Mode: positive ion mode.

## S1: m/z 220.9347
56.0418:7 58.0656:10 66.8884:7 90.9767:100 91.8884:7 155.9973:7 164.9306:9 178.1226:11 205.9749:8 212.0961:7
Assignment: Likely inorganic or metal-containing ion. Observed at 10.0 min.

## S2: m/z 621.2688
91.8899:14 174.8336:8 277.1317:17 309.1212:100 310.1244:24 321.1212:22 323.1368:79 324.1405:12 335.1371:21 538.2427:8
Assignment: Tentative composition C34H38N4NaO6+. Observed at 5.8 min.
Peak assignments: 277.1317 C16H18N2NaO+; 309.1212 C16H18N2NaO3+; 321.1212 C17H18N2NaO3+; 323.1368 C17H20N2NaO3+; 335.1371 C18H20N2NaO3+

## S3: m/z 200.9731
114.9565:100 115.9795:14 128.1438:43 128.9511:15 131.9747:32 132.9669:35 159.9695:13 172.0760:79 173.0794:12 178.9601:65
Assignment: Likely inorganic or metal-containing ion. Observed at 8.3 min.

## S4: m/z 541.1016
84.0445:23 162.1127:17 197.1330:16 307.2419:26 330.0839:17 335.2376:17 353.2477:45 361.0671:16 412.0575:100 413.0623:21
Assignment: Fragments with one fitting formula: 162.1127 C7H16NO3+, 84.0445 C4H6NO+. Commonly read as 84.0445 (glutamate or glutamine fragment), though other structures fit. No formula scored well. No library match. Observed at 3.9 min.

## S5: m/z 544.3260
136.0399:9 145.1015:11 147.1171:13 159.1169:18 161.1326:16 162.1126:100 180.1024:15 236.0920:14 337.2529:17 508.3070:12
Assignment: Tentative composition C31H46NO7+. This scan alone may not settle the call. Observed at 4.3 min.
Chance of each structure for C31H45NO7 [M+H]+: CC(CCC(=O)Nc1ccc(O)c(C(=O)O)c1)C1CCC2C3C(O)CC4CC(O)CCC4(C)C3CC(O)C12C (in silico), p=12%; none of these, p=88%
Peak assignments: 136.0399 C7H6NO2+; 145.1015 C11H13+; 147.1171 C11H15+; 159.1169 C12H15+; 161.1326 C12H17+; 162.1126 C7H16NO3+; 180.1024 C10H14NO2+; 236.0920 C12H14NO4+; 337.2529 C24H33O+; 508.3070 C31H42NO5+ (2 H2O lost)

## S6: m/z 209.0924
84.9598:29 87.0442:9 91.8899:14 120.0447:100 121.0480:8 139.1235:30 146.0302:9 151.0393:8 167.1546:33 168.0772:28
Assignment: Tentative composition C10H13N2O3+. Observed at 4.9 min.

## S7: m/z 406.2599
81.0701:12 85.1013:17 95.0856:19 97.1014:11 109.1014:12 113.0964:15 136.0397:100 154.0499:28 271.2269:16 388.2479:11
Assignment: Ion C23H36NO5+, likely [M+H]+ of C23H35NO5; structure open. Likely class: Benzene and substituted derivatives. Observed at 5.5 min.
Peak assignments: 81.0701 C6H9+; 85.1013 C6H13+; 95.0856 C7H11+; 97.1014 C7H13+; 109.1014 C8H13+; 113.0964 C7H13O+; 136.0397 C7H6NO2+; 154.0499 C7H8NO3+; 271.2269 C16H31O3+ (C7H5NO2 lost); 388.2479 C23H34NO4+ (H2O lost)

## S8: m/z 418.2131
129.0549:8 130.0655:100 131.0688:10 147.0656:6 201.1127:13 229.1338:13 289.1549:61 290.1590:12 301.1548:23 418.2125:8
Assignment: Ion C25H28N3O3+, likely [M+H]+ of C25H27N3O3; structure open. Observed at 4.5 min.
Peak assignments: 129.0549 C6H9O3+; 130.0655 C9H8N+; 229.1338 C14H17N2O+ (C11H11NO2 lost); 289.1549 C16H21N2O3+ (C9H7N lost); 301.1548 C17H21N2O3+ (C8H7N lost); 418.2125 precursor

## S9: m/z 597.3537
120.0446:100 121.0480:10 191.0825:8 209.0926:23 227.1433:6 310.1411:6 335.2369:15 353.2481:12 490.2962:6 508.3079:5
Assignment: Tentative composition C34H49N2O7+. Observed at 4.0 min.
Peak assignments: 120.0446 C7H6NO+; 191.0825 C10H11N2O2+; 209.0926 C10H13N2O3+; 227.1433 C16H19O+; 335.2369 C24H31O+; 353.2481 C24H33O2+; 490.2962 C31H40NO4+ (C3H9NO3 lost); 508.3079 C31H42NO5+ (C3H7NO2 lost)

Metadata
Species: Homo sapiens
Acquired on: Q Exactive
Preparation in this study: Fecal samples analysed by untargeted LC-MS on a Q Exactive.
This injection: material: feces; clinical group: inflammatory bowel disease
Dataset: IBD Stool Samples Metabolomics
